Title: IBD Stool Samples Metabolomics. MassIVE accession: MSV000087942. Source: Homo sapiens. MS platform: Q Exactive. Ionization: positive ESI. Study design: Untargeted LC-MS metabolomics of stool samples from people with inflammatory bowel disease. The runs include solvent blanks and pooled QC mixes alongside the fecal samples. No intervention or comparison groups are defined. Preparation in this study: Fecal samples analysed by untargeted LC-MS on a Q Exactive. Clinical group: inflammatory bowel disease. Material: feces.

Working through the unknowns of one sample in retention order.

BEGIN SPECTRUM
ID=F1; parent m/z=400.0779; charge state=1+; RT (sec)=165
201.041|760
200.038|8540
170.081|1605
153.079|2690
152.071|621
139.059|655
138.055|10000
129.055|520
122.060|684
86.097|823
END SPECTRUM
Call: Peaks explained: 152.071 C8H10NO2+, 86.097 C5H12N+. Ion C16H16F2N3O5S+, likely [M+H]+ of C16H15F2N3O5S; structure open. Estimated probability 0.89.
Chance of each structure for C16H15F2N3O5S [M+H]+: COc1ccnc(CS(=O)(=O)c2nc3ccc(OC(F)F)cc3[nH]2)c1OC 0.47; COc1ccnc(CS(=O)c2nc3ccc(OC(F)F)c(O)c3[nH]2)c1OC (in silico) 0.04; COc1ccnc(CS(=O)c2nc3cc(O)c(OC(F)F)cc3[nH]2)c1OC (in silico) 0.03; not listed 0.46

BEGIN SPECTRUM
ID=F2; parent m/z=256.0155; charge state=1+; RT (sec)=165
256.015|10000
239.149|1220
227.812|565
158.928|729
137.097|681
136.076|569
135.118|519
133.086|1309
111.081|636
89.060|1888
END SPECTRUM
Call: Unassigned.

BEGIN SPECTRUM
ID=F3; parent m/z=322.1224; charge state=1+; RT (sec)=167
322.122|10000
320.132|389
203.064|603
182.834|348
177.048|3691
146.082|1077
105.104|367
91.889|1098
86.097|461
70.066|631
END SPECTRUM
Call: Ranked ion formulas (unconfirmed): C15H20N3O3S+ 0.12. Fragments with one fitting formula: 86.097 C5H12N+, 70.066 C4H8N+.
